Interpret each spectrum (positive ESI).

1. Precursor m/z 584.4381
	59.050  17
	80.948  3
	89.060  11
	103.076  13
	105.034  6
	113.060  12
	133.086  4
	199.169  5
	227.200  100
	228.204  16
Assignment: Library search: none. No confident formula. Small ions: 113.060 C6H9O2+, 103.076 C5H11O2+, 89.060 C4H9O2+, 59.050 C3H7O+. RT 22.8 min.

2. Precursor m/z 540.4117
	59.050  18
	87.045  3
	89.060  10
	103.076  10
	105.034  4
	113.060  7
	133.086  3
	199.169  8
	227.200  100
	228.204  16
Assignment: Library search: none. No confident formula. Small ions: 113.060 C6H9O2+, 103.076 C5H11O2+, 89.060 C4H9O2+, 59.050 C3H7O+. RT 22.8 min.

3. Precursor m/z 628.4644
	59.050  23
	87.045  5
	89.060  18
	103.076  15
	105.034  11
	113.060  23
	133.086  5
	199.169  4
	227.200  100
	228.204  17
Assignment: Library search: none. No confident formula. Small ions: 113.060 C6H9O2+, 103.076 C5H11O2+, 89.060 C4H9O2+, 59.050 C3H7O+. RT 22.8 min.

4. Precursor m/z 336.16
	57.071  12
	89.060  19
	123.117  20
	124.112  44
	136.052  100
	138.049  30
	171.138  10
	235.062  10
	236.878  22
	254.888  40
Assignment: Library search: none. No confident formula. Small ions: 124.112 C8H14N+, 123.117 C9H15+, 89.060 C4H9O2+, 57.071 C4H9+. RT 22.8 min.

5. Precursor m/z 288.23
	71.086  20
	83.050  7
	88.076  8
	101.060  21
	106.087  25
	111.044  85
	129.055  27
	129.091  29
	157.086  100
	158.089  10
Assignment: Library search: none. No confident formula. Small ions: 129.091 C7H13O2+, 129.055 C6H9O3+, 106.087 C4H12NO2+, 101.060 C5H9O2+, 88.076 C4H10NO+, 83.050 C5H7O+, 71.086 C5H11+. RT 22.8 min.

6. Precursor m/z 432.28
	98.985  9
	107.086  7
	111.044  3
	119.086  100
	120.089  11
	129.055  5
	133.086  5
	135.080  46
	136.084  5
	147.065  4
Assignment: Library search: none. No confident formula. Small ions: 119.086 C9H11+, 107.086 C8H11+. RT 22.8 min.

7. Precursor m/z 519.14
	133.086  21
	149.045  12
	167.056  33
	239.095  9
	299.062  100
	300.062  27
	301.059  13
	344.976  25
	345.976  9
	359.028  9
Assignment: Likely siloxane background ion. RT 22.8 min.

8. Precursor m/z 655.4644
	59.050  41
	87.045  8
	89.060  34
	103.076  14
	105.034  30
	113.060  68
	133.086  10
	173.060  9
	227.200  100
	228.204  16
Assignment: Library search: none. No confident formula. Small ions: 113.060 C6H9O2+, 103.076 C5H11O2+, 89.060 C4H9O2+, 87.045 C4H7O2+, 59.050 C3H7O+. RT 22.8 min.

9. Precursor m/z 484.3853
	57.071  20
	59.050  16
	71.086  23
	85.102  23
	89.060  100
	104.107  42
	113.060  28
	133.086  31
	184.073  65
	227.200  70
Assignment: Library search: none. No confident formula. Small ions: 113.060 C6H9O2+, 104.107 C5H14NO+, 89.060 C4H9O2+, 85.102 C6H13+, 71.086 C5H11+, 59.050 C3H7O+. RT 22.9 min.

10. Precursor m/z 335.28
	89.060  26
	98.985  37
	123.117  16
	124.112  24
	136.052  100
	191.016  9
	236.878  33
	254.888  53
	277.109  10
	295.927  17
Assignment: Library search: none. No confident formula. Small ions: 124.112 C8H14N+, 123.117 C9H15+, 89.060 C4H9O2+. RT 22.9 min.

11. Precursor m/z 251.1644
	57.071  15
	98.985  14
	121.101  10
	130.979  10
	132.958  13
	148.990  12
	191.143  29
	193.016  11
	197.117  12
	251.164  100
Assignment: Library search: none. No confident formula. Small ions: 121.101 C9H13+. RT 22.9 min.

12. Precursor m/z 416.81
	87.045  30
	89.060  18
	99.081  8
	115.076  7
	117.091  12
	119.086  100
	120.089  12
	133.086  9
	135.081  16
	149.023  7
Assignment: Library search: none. No confident formula. Small ions: 119.086 C9H11+, 117.091 C6H13O2+, 115.076 C6H11O2+, 99.081 C6H11O+, 89.060 C4H9O2+, 87.045 C4H7O2+. RT 22.9 min.

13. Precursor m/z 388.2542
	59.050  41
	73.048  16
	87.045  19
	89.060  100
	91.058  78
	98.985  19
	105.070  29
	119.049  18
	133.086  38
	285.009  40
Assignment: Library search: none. No confident formula. Small ions: 105.070 C8H9+, 89.060 C4H9O2+, 87.045 C4H7O2+, 59.050 C3H7O+. RT 22.9 min.

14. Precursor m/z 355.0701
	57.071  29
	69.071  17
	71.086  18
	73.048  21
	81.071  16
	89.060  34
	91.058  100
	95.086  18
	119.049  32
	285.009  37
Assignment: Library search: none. No confident formula. Small ions: 95.086 C7H11+, 89.060 C4H9O2+, 81.071 C6H9+, 71.086 C5H11+, 69.071 C5H9+. RT 22.9 min.

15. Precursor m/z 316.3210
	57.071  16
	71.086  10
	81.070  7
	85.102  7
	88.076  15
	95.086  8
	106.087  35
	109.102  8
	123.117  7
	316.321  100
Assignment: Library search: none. No confident formula. Small ions: 109.102 C8H13+, 106.087 C4H12NO2+, 95.086 C7H11+, 88.076 C4H10NO+, 85.102 C6H13+, 81.070 C6H9+, 71.086 C5H11+. RT 22.9 min.

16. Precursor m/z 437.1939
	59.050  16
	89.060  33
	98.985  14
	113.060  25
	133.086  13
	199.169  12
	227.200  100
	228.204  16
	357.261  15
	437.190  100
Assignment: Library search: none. No confident formula. Small ions: 113.060 C6H9O2+, 89.060 C4H9O2+, 59.050 C3H7O+. RT 22.9 min.

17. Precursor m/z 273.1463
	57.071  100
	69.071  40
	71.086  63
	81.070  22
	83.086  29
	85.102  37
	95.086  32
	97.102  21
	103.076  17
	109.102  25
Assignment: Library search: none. No confident formula. Small ions: 109.102 C8H13+, 103.076 C5H11O2+, 97.102 C7H13+, 95.086 C7H11+, 85.102 C6H13+, 83.086 C6H11+, 81.070 C6H9+, 71.086 C5H11+, 69.071 C5H9+. RT 22.9 min.

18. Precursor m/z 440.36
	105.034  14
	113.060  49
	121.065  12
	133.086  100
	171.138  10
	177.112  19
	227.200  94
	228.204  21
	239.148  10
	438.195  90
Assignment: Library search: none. No confident formula. Small ions: 121.065 C8H9O+, 113.060 C6H9O2+. RT 22.9 min.

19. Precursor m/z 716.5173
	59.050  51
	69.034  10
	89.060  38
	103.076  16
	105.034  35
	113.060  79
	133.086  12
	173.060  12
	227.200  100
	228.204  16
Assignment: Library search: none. No confident formula. Small ions: 113.060 C6H9O2+, 103.076 C5H11O2+, 89.060 C4H9O2+, 69.034 C4H5O+, 59.050 C3H7O+. RT 22.9 min.

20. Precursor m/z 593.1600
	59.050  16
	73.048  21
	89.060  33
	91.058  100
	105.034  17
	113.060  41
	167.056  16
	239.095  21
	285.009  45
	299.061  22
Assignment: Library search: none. No confident formula. Small ions: 113.060 C6H9O2+, 89.060 C4H9O2+, 59.050 C3H7O+. RT 22.9 min.

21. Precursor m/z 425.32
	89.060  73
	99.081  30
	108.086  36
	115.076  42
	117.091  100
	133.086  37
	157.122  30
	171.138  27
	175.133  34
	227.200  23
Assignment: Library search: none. No confident formula. Small ions: 117.091 C6H13O2+, 115.076 C6H11O2+, 99.081 C6H11O+, 89.060 C4H9O2+. RT 22.9 min.

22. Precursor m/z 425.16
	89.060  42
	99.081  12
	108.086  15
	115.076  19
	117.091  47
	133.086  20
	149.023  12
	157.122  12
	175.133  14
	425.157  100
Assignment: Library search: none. No confident formula. Small ions: 117.091 C6H13O2+, 115.076 C6H11O2+, 99.081 C6H11O+, 89.060 C4H9O2+. RT 22.9 min.

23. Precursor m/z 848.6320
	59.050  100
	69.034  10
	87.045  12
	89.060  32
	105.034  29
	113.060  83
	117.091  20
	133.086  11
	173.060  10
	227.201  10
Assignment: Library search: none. No confident formula. Small ions: 117.091 C6H13O2+, 113.060 C6H9O2+, 89.060 C4H9O2+, 87.045 C4H7O2+, 69.034 C4H5O+, 59.050 C3H7O+. RT 22.9 min.

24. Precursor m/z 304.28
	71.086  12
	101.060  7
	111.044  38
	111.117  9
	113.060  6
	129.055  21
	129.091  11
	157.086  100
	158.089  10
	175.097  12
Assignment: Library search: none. No confident formula. Small ions: 101.060 C5H9O2+, 71.086 C5H11+. RT 22.9 min.

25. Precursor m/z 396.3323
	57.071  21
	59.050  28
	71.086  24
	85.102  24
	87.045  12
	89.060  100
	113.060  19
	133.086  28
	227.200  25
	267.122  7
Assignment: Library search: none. No confident formula. Small ions: 113.060 C6H9O2+, 89.060 C4H9O2+, 87.045 C4H7O2+, 85.102 C6H13+, 71.086 C5H11+, 59.050 C3H7O+. RT 22.9 min.

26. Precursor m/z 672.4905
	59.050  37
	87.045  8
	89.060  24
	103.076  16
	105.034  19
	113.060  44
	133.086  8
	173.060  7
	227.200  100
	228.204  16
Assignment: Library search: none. No confident formula. Small ions: 113.060 C6H9O2+, 103.076 C5H11O2+, 89.060 C4H9O2+, 87.045 C4H7O2+, 59.050 C3H7O+. RT 22.9 min.

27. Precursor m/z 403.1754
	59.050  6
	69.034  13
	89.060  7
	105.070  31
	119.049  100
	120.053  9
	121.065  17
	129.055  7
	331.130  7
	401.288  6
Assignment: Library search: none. No confident formula. Small ions: 129.055 C6H9O3+, 121.065 C8H9O+, 105.070 C8H9+, 89.060 C4H9O2+, 69.034 C4H5O+. RT 22.9 min.

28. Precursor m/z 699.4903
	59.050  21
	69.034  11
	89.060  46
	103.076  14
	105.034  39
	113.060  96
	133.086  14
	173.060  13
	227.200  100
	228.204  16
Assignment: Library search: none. No confident formula. Small ions: 113.060 C6H9O2+, 103.076 C5H11O2+, 89.060 C4H9O2+, 69.034 C4H5O+, 59.050 C3H7O+. RT 23.0 min.

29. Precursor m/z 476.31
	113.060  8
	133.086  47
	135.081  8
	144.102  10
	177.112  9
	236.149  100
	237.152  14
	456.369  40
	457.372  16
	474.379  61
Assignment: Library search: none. No confident formula. Small ions: 113.060 C6H9O2+. RT 23.0 min.

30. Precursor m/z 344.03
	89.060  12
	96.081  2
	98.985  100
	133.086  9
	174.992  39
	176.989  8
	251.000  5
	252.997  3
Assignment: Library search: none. No confident formula. Small ions: 89.060 C4H9O2+. RT 23.0 min.

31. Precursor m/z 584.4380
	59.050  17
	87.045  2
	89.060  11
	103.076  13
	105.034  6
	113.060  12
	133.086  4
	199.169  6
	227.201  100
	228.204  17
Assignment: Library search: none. No confident formula. Small ions: 113.060 C6H9O2+, 103.076 C5H11O2+, 89.060 C4H9O2+, 59.050 C3H7O+. RT 23.0 min.

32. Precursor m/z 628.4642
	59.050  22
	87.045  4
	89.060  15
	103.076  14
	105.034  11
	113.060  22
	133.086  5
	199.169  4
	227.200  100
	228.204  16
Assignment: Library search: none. No confident formula. Small ions: 113.060 C6H9O2+, 103.076 C5H11O2+, 89.060 C4H9O2+, 59.050 C3H7O+. RT 23.0 min.

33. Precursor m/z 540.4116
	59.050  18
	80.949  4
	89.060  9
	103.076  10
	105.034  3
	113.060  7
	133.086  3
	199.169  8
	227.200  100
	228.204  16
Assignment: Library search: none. No confident formula. Small ions: 113.060 C6H9O2+, 103.076 C5H11O2+, 89.060 C4H9O2+, 59.050 C3H7O+. RT 23.0 min.

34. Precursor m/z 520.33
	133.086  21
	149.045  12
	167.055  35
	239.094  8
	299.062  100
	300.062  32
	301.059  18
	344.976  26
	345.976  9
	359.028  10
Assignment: Likely siloxane background ion. RT 23.0 min.

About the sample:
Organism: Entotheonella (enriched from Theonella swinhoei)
Mass spectrometer: Q Exactive
Data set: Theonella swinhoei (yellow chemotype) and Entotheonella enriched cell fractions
